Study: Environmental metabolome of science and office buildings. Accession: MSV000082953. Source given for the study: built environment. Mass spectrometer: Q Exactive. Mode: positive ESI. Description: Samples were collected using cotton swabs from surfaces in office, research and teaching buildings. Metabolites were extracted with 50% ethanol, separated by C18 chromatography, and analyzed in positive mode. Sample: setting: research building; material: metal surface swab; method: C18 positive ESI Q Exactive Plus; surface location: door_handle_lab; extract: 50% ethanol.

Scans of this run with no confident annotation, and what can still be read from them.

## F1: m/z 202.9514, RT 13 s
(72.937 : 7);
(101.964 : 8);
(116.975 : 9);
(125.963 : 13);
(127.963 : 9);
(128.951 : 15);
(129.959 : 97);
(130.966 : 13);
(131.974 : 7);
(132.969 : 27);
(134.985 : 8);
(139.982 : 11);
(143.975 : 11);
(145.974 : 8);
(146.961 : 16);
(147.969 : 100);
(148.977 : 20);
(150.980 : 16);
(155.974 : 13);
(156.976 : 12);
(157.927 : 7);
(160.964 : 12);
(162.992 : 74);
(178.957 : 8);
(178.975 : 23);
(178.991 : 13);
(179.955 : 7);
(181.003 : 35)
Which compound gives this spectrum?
Reads as inorganic or metal-containing ion.

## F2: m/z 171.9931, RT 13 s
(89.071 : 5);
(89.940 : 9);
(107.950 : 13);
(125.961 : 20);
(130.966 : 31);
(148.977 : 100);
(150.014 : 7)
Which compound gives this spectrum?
Reads as inorganic or metal-containing ion.

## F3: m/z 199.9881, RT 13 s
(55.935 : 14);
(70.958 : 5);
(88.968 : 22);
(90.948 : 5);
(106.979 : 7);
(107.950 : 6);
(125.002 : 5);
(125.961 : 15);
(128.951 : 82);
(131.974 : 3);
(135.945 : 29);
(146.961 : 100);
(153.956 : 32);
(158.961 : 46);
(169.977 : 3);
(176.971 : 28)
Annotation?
Reads as inorganic or metal-containing ion.

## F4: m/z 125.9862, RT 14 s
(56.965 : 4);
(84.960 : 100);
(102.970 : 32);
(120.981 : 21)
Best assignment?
Probably not a sample metabolite as such: calcium adduct ion, CaC3H4NO2+.

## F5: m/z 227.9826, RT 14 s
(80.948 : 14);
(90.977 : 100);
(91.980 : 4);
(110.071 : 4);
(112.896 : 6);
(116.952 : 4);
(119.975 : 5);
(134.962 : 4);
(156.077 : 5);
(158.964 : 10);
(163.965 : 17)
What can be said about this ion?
Reads as inorganic or metal-containing ion.

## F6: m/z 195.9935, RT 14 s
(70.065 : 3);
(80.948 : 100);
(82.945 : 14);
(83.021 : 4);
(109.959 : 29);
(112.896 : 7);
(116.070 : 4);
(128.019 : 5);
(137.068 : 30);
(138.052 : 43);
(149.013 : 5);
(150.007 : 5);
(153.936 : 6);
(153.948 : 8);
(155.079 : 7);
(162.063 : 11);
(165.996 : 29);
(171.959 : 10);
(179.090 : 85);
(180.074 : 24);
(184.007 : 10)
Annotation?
Reads as inorganic or metal-containing ion. This scan alone may not settle the call.

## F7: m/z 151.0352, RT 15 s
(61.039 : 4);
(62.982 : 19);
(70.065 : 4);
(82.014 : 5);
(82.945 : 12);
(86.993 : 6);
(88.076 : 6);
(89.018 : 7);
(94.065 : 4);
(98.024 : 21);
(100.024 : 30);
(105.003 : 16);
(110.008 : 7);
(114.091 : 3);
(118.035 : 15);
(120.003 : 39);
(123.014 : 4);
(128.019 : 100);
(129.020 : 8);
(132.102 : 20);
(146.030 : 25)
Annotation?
Probably not a sample metabolite as such: magnesium adduct ion, MgC5H7N2O2+.

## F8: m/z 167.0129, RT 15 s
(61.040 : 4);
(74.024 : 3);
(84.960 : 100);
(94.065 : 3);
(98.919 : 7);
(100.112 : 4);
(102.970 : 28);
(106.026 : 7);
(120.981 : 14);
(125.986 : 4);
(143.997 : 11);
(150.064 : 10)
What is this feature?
Reads as inorganic or metal-containing ion.

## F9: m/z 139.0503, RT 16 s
(74.096 : 21);
(93.045 : 4);
(95.060 : 9) <C5H7N2+ (loss of CO2)>;
(121.039 : 100) <C6H5N2O+ (loss of H2O)>;
(122.043 : 5);
(139.050 : 92) <C6H7N2O2+ precursor>
Annotation?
Likely Urocanic acid, O=C(O)C=Cc1cnc[nH]1 (C6H6N2O2, [M+H]+). Class: Azoles.
Possible structures for C6H6N2O2 [M+H]+ (probability): Urocanic acid, O=C(O)C=Cc1cnc[nH]1 (0.78); other (0.22)

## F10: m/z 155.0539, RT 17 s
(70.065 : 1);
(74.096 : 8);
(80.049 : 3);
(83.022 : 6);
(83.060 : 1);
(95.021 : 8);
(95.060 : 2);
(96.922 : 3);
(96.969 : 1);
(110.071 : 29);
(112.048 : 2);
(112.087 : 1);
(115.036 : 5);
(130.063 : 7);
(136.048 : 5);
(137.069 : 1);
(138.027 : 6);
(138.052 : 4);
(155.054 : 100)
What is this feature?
Ion formula probably C3H8N4NaO2+. This scan alone may not settle the call.

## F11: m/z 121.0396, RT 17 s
(61.040 : 7);
(66.034 : 1);
(74.060 : 1);
(93.045 : 24) <C5H5N2+ (loss of CO)>;
(93.070 : 1);
(94.048 : 1);
(98.024 : 1);
(121.039 : 100) <C6H5N2O+ precursor>
Annotation?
[M+H-H2O]+ of C6H6N2O2; best candidate, uncertain: Urocanic acid, O=C(O)C=Cc1cnc[nH]1.
Possible structures for C6H6N2O2 [M+H-H2O]+ (probability): Urocanic acid, O=C(O)C=Cc1cnc[nH]1 (0.61); other (0.39)

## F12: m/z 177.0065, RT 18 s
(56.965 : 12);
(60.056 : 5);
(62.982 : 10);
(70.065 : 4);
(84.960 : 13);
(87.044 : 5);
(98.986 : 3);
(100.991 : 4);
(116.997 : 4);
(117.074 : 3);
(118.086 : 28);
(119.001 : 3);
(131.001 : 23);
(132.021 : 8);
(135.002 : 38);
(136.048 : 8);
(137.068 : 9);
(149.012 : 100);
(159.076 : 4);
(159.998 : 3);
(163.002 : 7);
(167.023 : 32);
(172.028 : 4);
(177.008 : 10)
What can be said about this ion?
Probably not a sample metabolite as such: calcium adduct ion, CaC4H9O5+. This scan alone may not settle the call.

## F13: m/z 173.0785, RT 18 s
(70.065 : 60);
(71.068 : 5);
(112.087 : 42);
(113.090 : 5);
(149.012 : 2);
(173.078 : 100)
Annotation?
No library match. No confident formula. Small ions: 112.087 C5H10N3+, 70.065 C4H8N+. Often a marker: 70.065 (proline immonium); isomers are possible.

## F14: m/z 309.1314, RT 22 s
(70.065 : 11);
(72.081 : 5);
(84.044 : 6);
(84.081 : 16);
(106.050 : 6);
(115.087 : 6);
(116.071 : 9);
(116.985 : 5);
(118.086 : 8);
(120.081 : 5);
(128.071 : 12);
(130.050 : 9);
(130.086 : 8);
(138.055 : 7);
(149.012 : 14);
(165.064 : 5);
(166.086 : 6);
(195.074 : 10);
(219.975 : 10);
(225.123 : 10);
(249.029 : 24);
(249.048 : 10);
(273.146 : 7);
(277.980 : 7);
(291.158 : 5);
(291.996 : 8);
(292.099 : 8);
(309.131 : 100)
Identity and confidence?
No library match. No confident formula. Small ions: 138.055 C7H8NO2+, 130.086 C6H12NO2+, 130.050 C5H8NO3+, 128.071 C6H10NO2+, 120.081 C8H10N+, 118.086 C5H12NO2+, 116.071 C5H10NO2+, 115.087 C5H11N2O+, 106.050 C3H8NO3+, 84.081 C5H10N+, 84.044 C4H6NO+, 72.081 C4H10N+, 70.065 C4H8N+. Often a marker: 120.081 (phenylalanine immonium), 84.081 (lysine or pipecolate immonium), 84.044 (glutamate or glutamine fragment); isomers are possible.

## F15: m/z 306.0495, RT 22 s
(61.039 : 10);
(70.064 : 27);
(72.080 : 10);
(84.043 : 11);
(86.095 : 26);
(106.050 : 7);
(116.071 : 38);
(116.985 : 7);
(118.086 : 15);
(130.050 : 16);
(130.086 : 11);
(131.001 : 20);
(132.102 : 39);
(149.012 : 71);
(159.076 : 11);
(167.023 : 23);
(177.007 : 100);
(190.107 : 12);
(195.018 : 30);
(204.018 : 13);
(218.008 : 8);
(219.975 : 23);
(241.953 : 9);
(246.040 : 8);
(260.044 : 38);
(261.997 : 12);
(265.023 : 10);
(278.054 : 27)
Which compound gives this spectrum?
Reads as metal adduct ion. This scan alone may not settle the call.

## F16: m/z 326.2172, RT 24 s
(70.065 : 5) <C4H8N+>;
(86.096 : 58) <C5H12N+>;
(89.060 : 47) <C4H9O2+>;
(99.092 : 6);
(107.070 : 5) <C4H11O3+>;
(110.071 : 13);
(116.070 : 4);
(123.044 : 3);
(132.102 : 73) <C6H14NO2+>;
(133.086 : 27) <C6H13O3+>;
(136.076 : 12) <C8H10NO+>;
(139.050 : 4);
(148.076 : 6) <C9H10NO+>;
(151.096 : 4) <C6H15O4+>;
(156.077 : 10);
(165.054 : 12) <C9H9O3+>;
(177.112 : 6) <C8H17O4+>;
(182.081 : 13);
(194.081 : 3);
(195.123 : 100) <C8H19O5+>;
(196.126 : 5);
(280.119 : 9);
(280.166 : 6);
(308.113 : 11)
Which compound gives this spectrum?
Ion formula probably C14H32NO7+. This ion alone may not settle the call.

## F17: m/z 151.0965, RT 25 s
(81.070 : 3);
(86.096 : 4);
(89.060 : 100) <C4H9O2+ (loss of C2H6O2)>;
(91.054 : 12);
(95.085 : 8);
(105.070 : 9);
(107.049 : 8);
(107.070 : 4);
(108.081 : 4);
(109.065 : 4);
(123.080 : 12);
(124.076 : 5);
(128.019 : 4);
(132.102 : 7);
(133.065 : 6);
(134.060 : 10);
(135.044 : 3);
(151.096 : 4) <C6H15O4+ precursor>
Identity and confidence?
[M+H]+ of C6H14O4; best candidate, uncertain: Triethylene glycol, OCCOCCOCCO.
Possible structures for C6H14O4 [M+H]+ (probability): Triethylene glycol, OCCOCCOCCO (0.51); other (0.49)

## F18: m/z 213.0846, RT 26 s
(61.040 : 6);
(70.065 : 33) <C4H8N+>;
(83.021 : 13);
(84.081 : 4) <C5H10N+>;
(85.065 : 12) <C5H9O+>;
(89.060 : 4) <C4H9O2+>;
(95.049 : 4);
(98.060 : 6) <C5H8NO+>;
(107.085 : 5);
(109.065 : 3);
(116.070 : 35) <C5H10NO2+ (loss of C2H4NNaO2)>;
(134.096 : 4);
(135.080 : 5);
(152.107 : 21);
(153.052 : 100) <C6H10NaO3+ (loss of CH4N2O)>;
(153.091 : 13);
(167.118 : 12);
(177.066 : 3);
(195.076 : 17);
(195.111 : 7);
(213.088 : 6)
What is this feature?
Ion formula probably C7H14N2NaO4+. This ion alone may not settle the call.

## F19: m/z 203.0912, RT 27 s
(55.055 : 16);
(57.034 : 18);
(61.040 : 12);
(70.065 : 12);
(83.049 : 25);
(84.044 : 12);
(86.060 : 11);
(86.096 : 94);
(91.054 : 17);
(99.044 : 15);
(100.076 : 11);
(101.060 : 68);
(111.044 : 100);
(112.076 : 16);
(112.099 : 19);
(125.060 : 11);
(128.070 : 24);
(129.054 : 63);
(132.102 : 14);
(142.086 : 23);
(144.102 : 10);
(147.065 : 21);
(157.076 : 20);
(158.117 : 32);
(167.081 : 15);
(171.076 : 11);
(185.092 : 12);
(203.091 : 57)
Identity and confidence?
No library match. No confident formula. Neutral losses: C6H10O4 to 57.034. Small ions: 171.076 C7H11N2O3+, 157.076 C10H9N2+, 147.065 C6H11O4+, 142.086 C7H12NO2+, 129.054 C6H9O3+, 128.070 C6H10NO2+, 125.060 C7H9O2+, 112.076 C6H10NO+, 111.044 C6H7O2+, 101.060 C5H9O2+, 100.076 C5H10NO+, 99.044 C5H7O2+, 86.060 C4H8NO+, 84.044 C4H6NO+, 83.049 C5H7O+, 70.065 C4H8N+, 57.034 C3H5O+, 55.055 C4H7+.
